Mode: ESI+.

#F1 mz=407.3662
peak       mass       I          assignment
1          95.084     5.9
2          107.085    6.5        C8H11+
3          109.100    9.6        C8H13+
4          135.115    8.8        C10H15+
5          147.115    6.2        C11H15+
6          149.131    11.3
7          161.131    13.4
8          163.145    11.9
9          173.130    5.8
10         175.146    6.7
11         177.162    6.4
12         187.146    8.8
13         189.162    8.3        C14H21+
14         191.178    7.1        C14H23+
15         201.160    6.2
16         203.178    21.3       C15H23+
17         215.178    5.7        C16H23+ loss of C14H24
18         217.195    9.1        C16H25+ loss of C14H22
19         229.195    14.4       C17H25+ loss of C13H22
20         283.243    4.4
21         325.286    4.8        C24H37+ loss of C6H10
22         407.364    100.0      C30H47+ (precursor)
Result: Ion C30H47+, likely [M+H-2H2O]+ of C30H50O2; structure open. This scan alone may not settle the call. Eluted at 909 s.

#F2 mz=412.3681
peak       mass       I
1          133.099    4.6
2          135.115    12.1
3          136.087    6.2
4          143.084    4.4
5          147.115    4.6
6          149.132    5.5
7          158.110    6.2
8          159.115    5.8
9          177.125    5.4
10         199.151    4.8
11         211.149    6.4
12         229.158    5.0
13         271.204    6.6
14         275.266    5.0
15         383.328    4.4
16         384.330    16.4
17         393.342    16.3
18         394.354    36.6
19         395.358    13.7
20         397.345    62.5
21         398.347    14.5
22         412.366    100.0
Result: Fragments with one fitting formula: 159.115 C12H15+, 143.084 C11H11+. Eluted at 910 s.

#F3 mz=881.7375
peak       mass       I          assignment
1          95.085     4.1        C7H11+
2          109.101    5.1        C8H13+
3          135.114    4.9
4          143.105    4.9        C8H15O2+
5          153.090    3.1
6          167.101    3.4
7          191.179    18.7       C14H23+
8          203.179    13.4       C15H23+
9          205.193    16.7       C15H25+
10         211.166    3.6
11         217.193    16.0
12         219.211    3.4
13         223.167    9.1        C14H23O2+
14         231.211    15.1       C17H27+
15         237.183    7.4        C15H25O2+
16         245.221    4.6
17         249.181    5.1
18         299.271    15.7       C22H35+
19         303.232    3.1
20         313.285    8.8
21         441.369    100.0      C30H49O2+
22         442.369    16.5
Result: Ion formula probably C60H97O4+. Eluted at 910 s.

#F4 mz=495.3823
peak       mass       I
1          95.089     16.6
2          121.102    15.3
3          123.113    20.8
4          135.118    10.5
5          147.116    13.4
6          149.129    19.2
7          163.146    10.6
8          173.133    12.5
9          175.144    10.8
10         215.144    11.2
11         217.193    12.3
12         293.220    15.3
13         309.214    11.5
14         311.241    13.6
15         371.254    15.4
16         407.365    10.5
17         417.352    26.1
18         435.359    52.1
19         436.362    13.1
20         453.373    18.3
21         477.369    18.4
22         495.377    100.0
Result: Losses from the precursor: H2O to 477.369, C2H4O2 to 435.359. Fragments with one fitting formula: 147.116 C11H15+. Eluted at 911 s.

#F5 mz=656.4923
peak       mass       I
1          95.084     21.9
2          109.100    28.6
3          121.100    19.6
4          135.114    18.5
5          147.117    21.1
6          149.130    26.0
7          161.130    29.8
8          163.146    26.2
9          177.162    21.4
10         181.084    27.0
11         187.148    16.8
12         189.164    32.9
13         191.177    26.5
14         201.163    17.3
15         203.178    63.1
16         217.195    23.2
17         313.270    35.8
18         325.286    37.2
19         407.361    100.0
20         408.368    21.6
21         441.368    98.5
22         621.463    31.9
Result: Ion formula probably C40H66NO6+. Eluted at 912 s.

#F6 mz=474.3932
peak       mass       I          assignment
1          97.103     3.3
2          109.099    5.2
3          121.102    3.1
4          123.115    2.8
5          175.144    2.8
6          187.148    3.1
7          191.186    3.0
8          193.116    3.1
9          259.239    11.1
10         261.184    4.2        C17H25O2+
11         271.236    10.3
12         273.184    5.1        C18H25O2+
13         274.185    2.5
14         424.343    3.9
15         425.336    32.6
16         426.346    5.6
17         439.356    7.2        C30H47O2+ loss of H2O + NH3
18         439.396    2.6
19         456.349    7.1
20         456.386    4.7
21         457.364    100.0      C30H49O3+ loss of NH3
22         458.367    18.5
Result: Ion formula probably C30H52NO3+. This scan alone may not settle the call. Eluted at 912 s.

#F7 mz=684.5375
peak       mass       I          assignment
1          95.083     8.8
2          107.085    10.2       C8H11+
3          109.101    18.5       C8H13+
4          121.098    13.3
5          153.125    17.0
6          227.127    9.7        C12H19O4+
7          263.232    10.9
8          279.229    60.2       C18H31O2+
9          337.274    56.2       C21H37O3+
10         339.999    17.6
11         341.298    9.4
12         353.266    100.0      C21H37O4+
13         354.273    21.1
14         421.341    11.5
15         455.337    9.8        C26H47O6+
16         493.344    15.4
17         507.364    97.1
18         507.424    10.6       C28H59O7+ loss of C11H15NO
19         508.362    19.3
20         615.493    73.7
21         616.491    20.8       C38H66NO5+ loss of CH8O3
22         633.493    11.0       C38H67NO6+•
Result: Ion formula probably C39H74NO8+. Eluted at 913 s.

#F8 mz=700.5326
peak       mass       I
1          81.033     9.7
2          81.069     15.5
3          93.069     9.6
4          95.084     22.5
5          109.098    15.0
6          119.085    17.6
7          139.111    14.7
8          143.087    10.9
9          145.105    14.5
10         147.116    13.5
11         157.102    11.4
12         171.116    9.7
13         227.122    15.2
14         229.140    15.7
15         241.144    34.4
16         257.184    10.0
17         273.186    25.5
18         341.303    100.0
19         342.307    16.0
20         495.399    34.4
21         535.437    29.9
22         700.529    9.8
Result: Fragments with one fitting formula: 171.116 C13H15+, 147.116 C11H15+, 119.085 C9H11+, 93.069 C7H9+, 81.069 C6H9+. Eluted at 913 s.

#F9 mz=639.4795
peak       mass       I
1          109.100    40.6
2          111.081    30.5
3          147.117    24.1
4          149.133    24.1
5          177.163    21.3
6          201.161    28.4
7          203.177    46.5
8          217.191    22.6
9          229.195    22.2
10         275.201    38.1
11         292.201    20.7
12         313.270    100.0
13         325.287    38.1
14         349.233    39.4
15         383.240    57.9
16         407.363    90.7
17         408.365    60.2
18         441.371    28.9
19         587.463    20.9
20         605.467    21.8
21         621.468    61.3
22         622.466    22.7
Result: The ion is C40H64NO5+. The selected precursor is its M+1 isotope peak. Eluted at 914 s.

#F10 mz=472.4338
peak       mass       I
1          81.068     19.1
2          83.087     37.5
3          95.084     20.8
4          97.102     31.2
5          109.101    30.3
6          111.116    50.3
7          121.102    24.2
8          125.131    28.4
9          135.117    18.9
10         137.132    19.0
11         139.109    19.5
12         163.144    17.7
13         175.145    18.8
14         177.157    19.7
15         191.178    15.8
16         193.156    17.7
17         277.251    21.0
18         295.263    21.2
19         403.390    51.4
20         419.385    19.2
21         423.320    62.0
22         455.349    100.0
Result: The ion is C28H58NO4+. This scan alone may not settle the call. Eluted at 914 s.

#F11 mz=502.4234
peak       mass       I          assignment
1          109.101    18.8       C8H13+
2          123.116    8.3        C9H15+
3          135.116    12.2       C10H15+
4          147.116    8.5        C11H15+
5          149.132    16.2
6          163.147    19.1       C12H19+
7          177.162    11.3       C13H21+
8          189.163    13.0       C14H21+
9          191.177    17.0
10         201.166    14.5
11         203.177    30.2       C15H23+
12         205.195    14.5
13         217.193    10.5
14         219.206    7.8
15         229.191    8.6
16         299.272    7.6        C22H35+
17         313.271    8.0        C19H37O3+ loss of C13H19N
18         407.363    85.2       C30H47+ loss of C2H9NO3
19         408.365    14.7
20         425.372    100.0
21         426.378    16.6
22         467.372    13.9
Result: Ion C32H56NO3+, likely [M+NH4]+ of C32H52O3; structure open. Eluted at 915 s.

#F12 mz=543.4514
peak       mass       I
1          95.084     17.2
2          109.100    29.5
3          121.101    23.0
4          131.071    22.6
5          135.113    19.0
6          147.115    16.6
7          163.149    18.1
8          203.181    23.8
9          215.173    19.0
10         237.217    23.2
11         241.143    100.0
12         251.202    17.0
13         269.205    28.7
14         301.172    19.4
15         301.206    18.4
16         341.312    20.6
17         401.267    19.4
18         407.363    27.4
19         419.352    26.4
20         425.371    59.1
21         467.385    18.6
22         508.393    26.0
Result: The ion is C34H59N2O3+. This ion alone may not settle the call. Eluted at 917 s.

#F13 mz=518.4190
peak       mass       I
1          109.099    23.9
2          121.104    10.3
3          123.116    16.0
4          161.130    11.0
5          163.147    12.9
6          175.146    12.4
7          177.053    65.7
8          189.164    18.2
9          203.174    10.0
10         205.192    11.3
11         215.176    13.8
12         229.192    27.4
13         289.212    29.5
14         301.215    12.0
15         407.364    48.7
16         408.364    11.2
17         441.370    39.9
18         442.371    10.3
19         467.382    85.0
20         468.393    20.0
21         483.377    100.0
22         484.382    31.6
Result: The ion is C32H56NO4+. This scan alone may not settle the call. Eluted at 918 s.

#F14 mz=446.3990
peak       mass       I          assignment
1          99.116     1.9
2          123.122    1.7
3          145.101    3.4
4          157.095    1.9
5          159.114    2.8
6          165.093    1.8
7          173.128    3.9
8          177.123    1.6
9          197.128    1.5
10         231.205    1.7
11         255.213    1.6
12         271.199    3.3
13         317.283    2.5
14         383.363    3.9
15         393.347    17.6       C29H45+ loss of 2 H2O + NH3
16         395.361    2.3
17         411.358    32.3       C29H47O+ loss of H2O + NH3
18         412.363    2.4
19         428.353    2.8
20         429.369    100.0      C29H49O2+ loss of NH3
21         430.372    22.5
22         446.399    8.9        C29H52NO2+ (precursor)
Result: The ion is C29H52NO2+. This scan alone may not settle the call. Eluted at 919 s.

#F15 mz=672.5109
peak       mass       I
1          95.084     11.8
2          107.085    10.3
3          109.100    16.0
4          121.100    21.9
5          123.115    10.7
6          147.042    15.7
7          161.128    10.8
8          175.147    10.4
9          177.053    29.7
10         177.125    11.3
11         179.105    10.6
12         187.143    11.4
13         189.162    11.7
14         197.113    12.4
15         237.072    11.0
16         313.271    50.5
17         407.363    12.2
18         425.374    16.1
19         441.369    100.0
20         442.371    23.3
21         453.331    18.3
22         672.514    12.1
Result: Fragments with one fitting formula: 109.100 C8H13+, 107.085 C8H11+. Eluted at 920 s.

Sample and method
Source: Euphorbia myrsinites
Mass spectrometer: Maxis II q-TOF
Preparation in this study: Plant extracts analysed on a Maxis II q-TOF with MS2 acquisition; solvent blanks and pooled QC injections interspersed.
Data set: Various plant parts
Accession: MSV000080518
